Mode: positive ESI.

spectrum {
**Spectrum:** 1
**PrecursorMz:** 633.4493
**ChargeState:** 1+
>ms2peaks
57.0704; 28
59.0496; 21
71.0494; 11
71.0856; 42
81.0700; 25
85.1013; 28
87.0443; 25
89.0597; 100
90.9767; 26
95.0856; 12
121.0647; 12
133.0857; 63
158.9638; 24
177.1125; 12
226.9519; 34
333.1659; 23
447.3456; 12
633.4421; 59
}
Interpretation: Low-mass fragments fit 95.0856 C7H11+, 89.0597 C4H9O2+, 87.0443 C4H7O2+, 85.1013 C6H13+, 81.0700 C6H9+, 71.0856 C5H11+, 71.0494 C4H7O+, 59.0496 C3H7O+, 57.0704 C4H9+. Possible markers: 89.0597 (polyethylene glycol unit). Formula: undetermined. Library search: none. Elutes at 302 s.

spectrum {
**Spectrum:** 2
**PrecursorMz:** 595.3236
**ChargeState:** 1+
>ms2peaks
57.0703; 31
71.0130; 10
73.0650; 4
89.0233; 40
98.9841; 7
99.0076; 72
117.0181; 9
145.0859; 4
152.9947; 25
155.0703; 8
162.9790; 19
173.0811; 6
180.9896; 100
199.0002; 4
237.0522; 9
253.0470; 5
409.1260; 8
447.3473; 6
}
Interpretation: Tentative composition C28H52O11P+. Elutes at 307 s.
Peak assignments: 57.0703 C4H9+ | 71.0130 C3H3O2+ | 73.0650 C4H9O+ | 89.0233 C3H5O3+ | 98.9841 H4O4P+ | 99.0076 C4H3O3+ | 117.0181 C4H5O4+ | 152.9947 C3H6O5P+ | 155.0703 C8H11O3+ | 162.9790 C4H4O5P+ | 173.0811 C8H13O4+ | 180.9896 C4H6O6P+ | 199.0002 C4H8O7P+ | 237.0522 C8H14O6P+ | 253.0470 C8H14O7P+ | 409.1260 C16H26O10P+

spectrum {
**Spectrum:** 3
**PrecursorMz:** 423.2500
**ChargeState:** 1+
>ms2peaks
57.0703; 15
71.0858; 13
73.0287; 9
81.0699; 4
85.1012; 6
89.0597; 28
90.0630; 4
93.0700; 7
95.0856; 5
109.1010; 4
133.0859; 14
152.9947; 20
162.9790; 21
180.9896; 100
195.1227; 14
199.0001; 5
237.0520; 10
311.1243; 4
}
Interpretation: Tentative composition C20H40O7P+. Elutes at 308 s.
Peak assignments: 57.0703 C4H9+ | 71.0858 C5H11+ | 73.0287 C3H5O2+ | 85.1012 C6H13+ | 89.0597 C4H9O2+ | 93.0700 C7H9+ | 95.0856 C7H11+ | 109.1010 C8H13+ | 133.0859 C6H13O3+ | 152.9947 C3H6O5P+ | 162.9790 C4H4O5P+ | 180.9896 C4H6O6P+ | 199.0001 C4H8O7P+ | 237.0520 C8H14O6P+ | 311.1243 C12H24O7P+
Structure candidates for C20H39O7P [M+H]+, most likely first: 0.13 (1,4-dioctoxy-1,4-dioxobutan-2-yl)phosphonic acid, CCCCCCCCOC(=O)CC(C(=O)OCCCCCCCC)P(=O)(O)O | 0.09 dibutyl 2-dibutoxyphosphorylbutanedioate, CCCCOC(=O)CC(C(=O)OCCCC)P(=O)(OCCCC)OCCCC | 0.78 other

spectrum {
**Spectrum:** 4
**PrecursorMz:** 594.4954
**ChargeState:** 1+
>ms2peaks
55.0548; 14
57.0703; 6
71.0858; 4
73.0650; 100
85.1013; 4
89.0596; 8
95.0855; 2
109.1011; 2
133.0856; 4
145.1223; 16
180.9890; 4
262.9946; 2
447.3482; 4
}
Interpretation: Tentative composition C32H68NO8+. Elutes at 310 s.
Peak assignments: 55.0548 C4H7+ | 57.0703 C4H9+ | 71.0858 C5H11+ | 73.0650 C4H9O+ | 85.1013 C6H13+ | 145.1223 C8H17O2+
Structure candidates for C32H64O8 [M+NH4]+, most likely first: 0.32 1,6,11,16,21,26,31,36-octaoxacyclotetracontane, C1CCOCCCCOCCCCOCCCCOCCCCOCCCCOCCCCOCCCCOC1 | 0.68 other

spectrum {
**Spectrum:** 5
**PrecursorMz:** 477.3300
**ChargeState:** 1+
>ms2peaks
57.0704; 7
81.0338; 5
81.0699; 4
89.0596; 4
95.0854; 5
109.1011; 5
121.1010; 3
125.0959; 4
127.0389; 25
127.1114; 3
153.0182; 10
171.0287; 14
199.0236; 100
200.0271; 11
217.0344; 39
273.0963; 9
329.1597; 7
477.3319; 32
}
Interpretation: Low-mass fragments fit 109.1011 C8H13+, 57.0704 C4H9+. Formula: undetermined. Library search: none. Elutes at 302 s.

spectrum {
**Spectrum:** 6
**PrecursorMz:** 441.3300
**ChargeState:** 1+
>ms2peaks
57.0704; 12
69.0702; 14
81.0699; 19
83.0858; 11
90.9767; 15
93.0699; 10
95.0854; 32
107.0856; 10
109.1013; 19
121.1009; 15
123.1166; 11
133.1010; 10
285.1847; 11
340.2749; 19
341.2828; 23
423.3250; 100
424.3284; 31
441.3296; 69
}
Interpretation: Low-mass fragments fit 133.1010 C10H13+, 123.1166 C9H15+, 109.1013 C8H13+, 107.0856 C8H11+, 95.0854 C7H11+, 93.0699 C7H9+, 83.0858 C6H11+, 81.0699 C6H9+, 69.0702 C5H9+, 57.0704 C4H9+. Formula: undetermined. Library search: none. Elutes at 305 s.

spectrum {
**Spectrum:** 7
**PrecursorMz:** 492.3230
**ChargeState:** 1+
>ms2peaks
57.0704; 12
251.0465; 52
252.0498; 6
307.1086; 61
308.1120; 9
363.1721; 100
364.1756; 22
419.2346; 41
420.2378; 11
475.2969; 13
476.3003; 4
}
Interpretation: [M+NH4]+ of C28H43O4P; best candidate, uncertain: bis(2,4-ditert-butylphenyl) hydrogen phosphate, CC(C)(C)c1ccc(OP(=O)(O)Oc2ccc(C(C)(C)C)cc2C(C)(C)C)c(C(C)(C)C)c1. Likely class: Organic phosphoric acids and derivatives. Elutes at 310 s.
Peak assignments: 57.0704 C4H9+ | 251.0465 C12H12O4P+ | 307.1086 C16H20O4P+ | 363.1721 C20H28O4P+ | 419.2346 C24H36O4P+ loss of C4H11N | 475.2969 C28H44O4P+ loss of NH3
Structure candidates for C28H43O4P [M+NH4]+, most likely first: 0.64 bis(2,4-ditert-butylphenyl) hydrogen phosphate, CC(C)(C)c1ccc(OP(=O)(O)Oc2ccc(C(C)(C)C)cc2C(C)(C)C)c(C(C)(C)C)c1 | 0.04 bis(2,6-ditert-butylphenyl) hydrogen phosphate, CC(C)(C)c1cccc(C(C)(C)C)c1OP(=O)(O)Oc1c(C(C)(C)C)cccc1C(C)(C)C | 0.03 bis(3,5-ditert-butylphenyl) hydrogen phosphate, CC(C)(C)c1cc(OP(=O)(O)Oc2cc(C(C)(C)C)cc(C(C)(C)C)c2)cc(C(C)(C)C)c1 | 0.29 other

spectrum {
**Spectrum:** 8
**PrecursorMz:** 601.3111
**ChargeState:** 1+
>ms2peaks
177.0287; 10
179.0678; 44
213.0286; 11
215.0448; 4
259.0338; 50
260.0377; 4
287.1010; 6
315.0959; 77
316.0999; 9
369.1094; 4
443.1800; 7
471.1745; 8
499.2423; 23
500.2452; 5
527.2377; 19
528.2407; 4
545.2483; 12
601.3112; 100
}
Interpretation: C28H51NaO10P+; most likely C28H51O10P as [M+Na]+. No structure assigned. Elutes at 303 s.
Peak assignments: 177.0287 C4H11NaO4P+ | 179.0678 C8H12NaO3+ | 213.0286 C7H11NaO4P+ | 215.0448 C7H13NaO4P+ | 259.0338 C8H13NaO6P+ | 287.1010 C11H21NaO5P+ | 315.0959 C12H21NaO6P+ | 369.1094 C15H23NaO7P+ | 443.1800 C19H33NaO8P+ | 471.1745 C20H33NaO9P+ | 499.2423 C23H41NaO8P+ | 527.2377 C24H41NaO9P+ loss of C4H10O | 545.2483 C24H43NaO10P+ loss of C4H8 | 601.3112 C28H51NaO10P+ (precursor)

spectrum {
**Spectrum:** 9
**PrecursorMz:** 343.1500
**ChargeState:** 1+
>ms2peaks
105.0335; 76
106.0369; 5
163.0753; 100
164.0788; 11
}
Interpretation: Tentative formulas, best first: C15H23N2O7+ 0.54. If right, neutral C15H22N2O7, [M+H]+. Under C15H23N2O7+: peaks explained: 163.0753 C10H11O2+, 105.0335 C7H5O+. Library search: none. Elutes at 303 s.

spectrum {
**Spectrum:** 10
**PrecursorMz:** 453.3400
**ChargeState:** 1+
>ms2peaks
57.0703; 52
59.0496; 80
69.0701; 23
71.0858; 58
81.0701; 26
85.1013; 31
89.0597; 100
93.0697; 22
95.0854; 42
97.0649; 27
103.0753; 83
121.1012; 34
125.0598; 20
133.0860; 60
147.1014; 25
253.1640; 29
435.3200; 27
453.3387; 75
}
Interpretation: Low-mass fragments fit 95.0854 C7H11+, 93.0697 C7H9+, 89.0597 C4H9O2+, 85.1013 C6H13+, 81.0701 C6H9+, 71.0858 C5H11+, 69.0701 C5H9+, 59.0496 C3H7O+, 57.0703 C4H9+. Possible markers: 89.0597 (polyethylene glycol unit). Tentative formulas, best first: C23H49O8+ 0.23. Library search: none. Elutes at 307 s.

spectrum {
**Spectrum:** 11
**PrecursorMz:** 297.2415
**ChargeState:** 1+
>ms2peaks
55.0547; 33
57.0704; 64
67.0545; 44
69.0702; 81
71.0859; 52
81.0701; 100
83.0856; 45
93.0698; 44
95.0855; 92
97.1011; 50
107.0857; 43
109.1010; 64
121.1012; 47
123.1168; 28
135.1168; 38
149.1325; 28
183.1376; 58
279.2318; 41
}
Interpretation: A weak lead: FA 18:2;O, C18H32O3, [M+H]+. This scan alone may not settle the call. Elutes at 306 s.
Peak assignments: 55.0547 C4H7+ | 57.0704 C4H9+ | 67.0545 C5H7+ | 69.0702 C5H9+ | 71.0859 C5H11+ | 81.0701 C6H9+ | 83.0856 C6H11+ | 93.0698 C7H9+ | 95.0855 C7H11+ | 97.1011 C7H13+ | 107.0857 C8H11+ | 109.1010 C8H13+ | 123.1168 C9H15+ | 135.1168 C10H15+ | 149.1325 C11H17+ | 183.1376 C11H19O2+ | 279.2318 C18H31O2+ loss of H2O

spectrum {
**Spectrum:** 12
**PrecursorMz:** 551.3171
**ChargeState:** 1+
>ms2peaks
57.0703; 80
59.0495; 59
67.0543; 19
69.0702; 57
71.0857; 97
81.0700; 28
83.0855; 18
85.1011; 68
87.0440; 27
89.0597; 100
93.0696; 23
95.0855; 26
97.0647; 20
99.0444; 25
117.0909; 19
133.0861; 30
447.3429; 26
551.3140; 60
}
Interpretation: Tentative composition C28H48NaO9+. This scan alone may not settle the call. Elutes at 310 s.
Peak assignments: 57.0703 C4H9+ | 59.0495 C3H7O+ | 67.0543 C5H7+ | 69.0702 C5H9+ | 71.0857 C5H11+ | 81.0700 C6H9+ | 83.0855 C6H11+ | 85.1011 C6H13+ | 87.0440 C4H7O2+ | 89.0597 C4H9O2+ | 93.0696 C7H9+ | 95.0855 C7H11+ | 97.0647 C6H9O+ | 99.0444 C5H7O2+ | 117.0909 C6H13O2+ | 133.0861 C6H13O3+ | 551.3140 C28H48NaO9+ (precursor)

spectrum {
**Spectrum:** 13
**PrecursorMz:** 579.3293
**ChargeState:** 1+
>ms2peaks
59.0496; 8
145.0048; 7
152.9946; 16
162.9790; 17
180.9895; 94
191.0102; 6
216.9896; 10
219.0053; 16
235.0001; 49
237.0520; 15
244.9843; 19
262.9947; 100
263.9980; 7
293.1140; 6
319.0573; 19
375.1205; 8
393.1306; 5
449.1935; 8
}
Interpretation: Tentative composition C28H52O10P+. Elutes at 303 s.
Peak assignments: 59.0496 C3H7O+ | 145.0048 C5H6O3P+ | 152.9946 C3H6O5P+ | 162.9790 C4H4O5P+ | 180.9895 C4H6O6P+ | 191.0102 C6H8O5P+ | 216.9896 C7H6O6P+ | 219.0053 C7H8O6P+ | 235.0001 C7H8O7P+ | 237.0520 C8H14O6P+ | 244.9843 C8H6O7P+ | 262.9947 C8H8O8P+ | 293.1140 C12H22O6P+ | 393.1306 C16H26O9P+ | 449.1935 C20H34O9P+

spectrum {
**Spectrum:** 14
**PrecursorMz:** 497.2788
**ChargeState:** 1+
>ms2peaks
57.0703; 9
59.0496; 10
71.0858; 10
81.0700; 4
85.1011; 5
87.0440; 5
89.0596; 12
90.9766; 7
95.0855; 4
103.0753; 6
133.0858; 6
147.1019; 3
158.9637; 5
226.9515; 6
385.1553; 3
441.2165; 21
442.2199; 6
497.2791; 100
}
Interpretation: C28H43NaO4P+; most likely C28H43O4P as [M+Na]+. No structure assigned. Another ion of the same compound would help confirm this. Elutes at 310 s.
Peak assignments: 57.0703 C4H9+ | 59.0496 C3H7O+ | 71.0858 C5H11+ | 81.0700 C6H9+ | 85.1011 C6H13+ | 95.0855 C7H11+ | 385.1553 C20H27NaO4P+ | 441.2165 C24H35NaO4P+ loss of C4H8 | 497.2791 C28H43NaO4P+ (precursor)

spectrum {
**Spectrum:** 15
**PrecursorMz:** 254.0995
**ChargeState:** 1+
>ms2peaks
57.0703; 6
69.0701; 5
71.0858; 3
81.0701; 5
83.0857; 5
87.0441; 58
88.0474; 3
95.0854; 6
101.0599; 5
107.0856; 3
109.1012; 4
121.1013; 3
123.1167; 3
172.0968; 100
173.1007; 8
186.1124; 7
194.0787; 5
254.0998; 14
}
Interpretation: [M+Na]+ of C10H17NO5; best candidate, uncertain: 2-[acetyl(2-acetyloxyethyl)amino]ethyl acetate, CC(=O)OCCN(CCOC(C)=O)C(C)=O. Elutes at 303 s.
Peak assignments: 57.0703 C4H9+ | 69.0701 C5H9+ | 81.0701 C6H9+ | 83.0857 C6H11+ | 87.0441 C4H7O2+ | 95.0854 C7H11+ | 101.0599 C5H9O2+ | 172.0968 C8H14NO3+ loss of C2H3NaO2 | 186.1124 C9H16NO3+ loss of CHNaO2 | 194.0787 C8H13NNaO3+ loss of C2H4O2 | 254.0998 C10H17NNaO5+ (precursor)
Structure candidates for C10H17NO5 [M+Na]+, most likely first: 0.62 2-[acetyl(2-acetyloxyethyl)amino]ethyl acetate, CC(=O)OCCN(CCOC(C)=O)C(C)=O | 0.38 other

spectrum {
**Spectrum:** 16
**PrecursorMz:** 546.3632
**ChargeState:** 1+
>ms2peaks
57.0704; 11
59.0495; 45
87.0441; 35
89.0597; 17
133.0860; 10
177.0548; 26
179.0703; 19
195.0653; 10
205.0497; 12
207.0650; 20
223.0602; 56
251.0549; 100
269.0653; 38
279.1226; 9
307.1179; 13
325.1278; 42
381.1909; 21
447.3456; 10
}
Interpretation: C28H52NO9+; most likely C28H48O9 as [M+NH4]+. No structure assigned. Elutes at 309 s.
Peak assignments: 57.0704 C4H9+ | 59.0495 C3H7O+ | 87.0441 C4H7O2+ | 89.0597 C4H9O2+ | 133.0860 C6H13O3+ | 177.0548 C10H9O3+ | 179.0703 C10H11O3+ | 195.0653 C10H11O4+ | 205.0497 C11H9O4+ | 207.0650 C11H11O4+ | 223.0602 C11H11O5+ | 251.0549 C12H11O6+ | 269.0653 C12H13O7+ | 279.1226 C15H19O5+

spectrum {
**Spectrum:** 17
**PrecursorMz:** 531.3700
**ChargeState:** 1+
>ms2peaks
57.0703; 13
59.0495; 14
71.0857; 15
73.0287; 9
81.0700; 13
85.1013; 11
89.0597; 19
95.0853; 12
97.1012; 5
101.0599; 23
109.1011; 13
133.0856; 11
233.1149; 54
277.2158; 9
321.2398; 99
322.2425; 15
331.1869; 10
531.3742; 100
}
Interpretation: Low-mass fragments fit 109.1011 C8H13+, 101.0599 C5H9O2+, 97.1012 C7H13+, 95.0853 C7H11+, 89.0597 C4H9O2+, 85.1013 C6H13+, 81.0700 C6H9+, 73.0287 C3H5O2+, 71.0857 C5H11+, 59.0495 C3H7O+, 57.0703 C4H9+. Possible markers: 89.0597 (polyethylene glycol unit). Formula: undetermined. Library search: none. Elutes at 304 s.

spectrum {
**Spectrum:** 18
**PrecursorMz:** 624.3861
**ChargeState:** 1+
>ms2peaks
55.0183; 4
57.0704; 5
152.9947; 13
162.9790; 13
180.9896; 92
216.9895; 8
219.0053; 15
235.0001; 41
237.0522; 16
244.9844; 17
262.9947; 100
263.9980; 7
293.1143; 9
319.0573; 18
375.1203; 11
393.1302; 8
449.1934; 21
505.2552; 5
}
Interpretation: Tentative composition C30H59NO10P+. Elutes at 303 s.
Peak assignments: 55.0183 C3H3O+ | 57.0704 C4H9+ | 152.9947 C3H6O5P+ | 162.9790 C4H4O5P+ | 180.9896 C4H6O6P+ | 216.9895 C7H6O6P+ | 219.0053 C7H8O6P+ | 235.0001 C7H8O7P+ | 237.0522 C8H14O6P+ | 244.9844 C8H6O7P+ | 262.9947 C8H8O8P+ | 293.1143 C12H22O6P+ | 319.0573 C12H16O8P+

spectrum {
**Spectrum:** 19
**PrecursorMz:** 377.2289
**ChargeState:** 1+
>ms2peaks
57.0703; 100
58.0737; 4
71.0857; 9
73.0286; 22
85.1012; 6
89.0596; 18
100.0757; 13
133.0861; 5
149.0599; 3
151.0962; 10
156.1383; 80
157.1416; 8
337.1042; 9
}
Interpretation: Low-mass fragments fit 89.0596 C4H9O2+, 85.1012 C6H13+, 73.0286 C3H5O2+, 71.0857 C5H11+, 57.0703 C4H9+. Possible markers: 89.0596 (polyethylene glycol unit). Tentative formulas, best first: C17H33N2O7+ 0.11. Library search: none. Elutes at 308 s.

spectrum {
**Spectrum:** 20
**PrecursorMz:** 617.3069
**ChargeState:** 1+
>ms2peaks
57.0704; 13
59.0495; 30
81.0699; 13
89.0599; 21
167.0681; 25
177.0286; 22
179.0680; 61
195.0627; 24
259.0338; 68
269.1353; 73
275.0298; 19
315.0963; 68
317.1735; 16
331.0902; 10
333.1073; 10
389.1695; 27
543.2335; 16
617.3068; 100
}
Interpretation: Low-mass fragments fit 89.0599 C4H9O2+, 81.0699 C6H9+, 59.0495 C3H7O+, 57.0704 C4H9+. Possible markers: 89.0599 (polyethylene glycol unit). Formula: undetermined. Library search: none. Elutes at 307 s.

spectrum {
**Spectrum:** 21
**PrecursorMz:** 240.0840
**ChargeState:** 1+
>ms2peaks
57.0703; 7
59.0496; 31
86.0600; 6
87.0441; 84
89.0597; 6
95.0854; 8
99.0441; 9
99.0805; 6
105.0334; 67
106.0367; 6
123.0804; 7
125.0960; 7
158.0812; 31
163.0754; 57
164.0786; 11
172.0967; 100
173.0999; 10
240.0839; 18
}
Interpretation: Low-mass fragments fit 89.0597 C4H9O2+, 87.0441 C4H7O2+, 86.0600 C4H8NO+, 59.0496 C3H7O+, 57.0703 C4H9+. Formula: undetermined. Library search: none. Elutes at 306 s.

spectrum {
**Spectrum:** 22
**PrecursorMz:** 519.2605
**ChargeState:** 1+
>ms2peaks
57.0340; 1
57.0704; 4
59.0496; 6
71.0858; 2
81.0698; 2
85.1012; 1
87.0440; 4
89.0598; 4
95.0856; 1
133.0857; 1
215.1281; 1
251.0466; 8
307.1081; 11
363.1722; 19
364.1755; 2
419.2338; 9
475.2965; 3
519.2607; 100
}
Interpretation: Low-mass fragments fit 95.0856 C7H11+, 89.0598 C4H9O2+, 87.0440 C4H7O2+, 85.1012 C6H13+, 81.0698 C6H9+, 71.0858 C5H11+, 59.0496 C3H7O+, 57.0704 C4H9+, 57.0340 C3H5O+. Possible markers: 89.0598 (polyethylene glycol unit). Formula: undetermined. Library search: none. Elutes at 310 s.

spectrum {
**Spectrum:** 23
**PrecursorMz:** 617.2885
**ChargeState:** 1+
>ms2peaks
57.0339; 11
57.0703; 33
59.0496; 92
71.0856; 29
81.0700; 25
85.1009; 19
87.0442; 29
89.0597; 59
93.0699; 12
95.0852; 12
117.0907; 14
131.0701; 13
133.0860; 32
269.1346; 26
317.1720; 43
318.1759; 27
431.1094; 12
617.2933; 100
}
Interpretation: Low-mass fragments fit 133.0860 C6H13O3+, 95.0852 C7H11+, 93.0699 C7H9+, 89.0597 C4H9O2+, 87.0442 C4H7O2+, 85.1009 C6H13+, 81.0700 C6H9+, 71.0856 C5H11+, 59.0496 C3H7O+, 57.0703 C4H9+, 57.0339 C3H5O+. Possible markers: 133.0860 (polyethylene glycol unit), 89.0597 (polyethylene glycol unit). Formula: undetermined. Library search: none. Elutes at 304 s.

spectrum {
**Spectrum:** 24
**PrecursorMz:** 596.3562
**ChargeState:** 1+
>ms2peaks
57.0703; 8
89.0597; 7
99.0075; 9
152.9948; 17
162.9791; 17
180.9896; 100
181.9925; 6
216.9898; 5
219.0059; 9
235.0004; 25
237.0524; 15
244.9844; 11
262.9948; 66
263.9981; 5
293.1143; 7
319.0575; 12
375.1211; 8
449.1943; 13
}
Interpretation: C28H55NO10P+; most likely C28H51O10P as [M+NH4]+. No structure assigned. Elutes at 304 s.
Peak assignments: 57.0703 C4H9+ | 89.0597 C4H9O2+ | 99.0075 C4H3O3+ | 152.9948 C3H6O5P+ | 162.9791 C4H4O5P+ | 180.9896 C4H6O6P+ | 216.9898 C7H6O6P+ | 219.0059 C7H8O6P+ | 235.0004 C7H8O7P+ | 237.0524 C8H14O6P+ | 244.9844 C8H6O7P+ | 262.9948 C8H8O8P+ | 293.1143 C12H22O6P+ | 319.0575 C12H16O8P+
Structure candidates for C28H51O10P [M+NH4]+, most likely first: 0.16 CCCCOC(=O)CC(C(=O)OCCCC)P(=O)(OCCCC)C(CC(=O)OCCCC)C(=O)OCCCC (in silico) | 0.84 other

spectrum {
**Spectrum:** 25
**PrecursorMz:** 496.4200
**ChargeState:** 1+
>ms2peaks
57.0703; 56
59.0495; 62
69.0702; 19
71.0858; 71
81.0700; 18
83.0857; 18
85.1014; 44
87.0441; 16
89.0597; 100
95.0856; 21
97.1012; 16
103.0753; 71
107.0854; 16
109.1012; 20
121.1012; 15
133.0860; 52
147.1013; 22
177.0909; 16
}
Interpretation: Tentative composition C26H58NO7+. Elutes at 306 s.
Peak assignments: 57.0703 C4H9+ | 59.0495 C3H7O+ | 69.0702 C5H9+ | 71.0858 C5H11+ | 81.0700 C6H9+ | 83.0857 C6H11+ | 85.1014 C6H13+ | 87.0441 C4H7O2+ | 95.0856 C7H11+ | 97.1012 C7H13+ | 103.0753 C5H11O2+ | 107.0854 C8H11+ | 109.1012 C8H13+ | 147.1013 C7H15O3+ | 177.0909 C11H13O2+
Structure candidates for C26H54O7 [M+NH4]+, most likely first: 0.22 CCCCCCCCCCCCCOCCOCCOCCOCCOCCOCCOC | 0.04 3,6,9,12,15,18-Hexaoxadotriacontan-1-ol, CCCCCCCCCCCCCCOCCOCCOCCOCCOCCOCCO | 0.74 other

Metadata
Organism: Homo sapiens
Mass spectrometer: Q Exactive
Extract: ethanol-water (9:1)
Material: oral cavity swab
Time: day 5
Method: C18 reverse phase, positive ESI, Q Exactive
Keywords: SEED, untargeted metabolomics, fecal
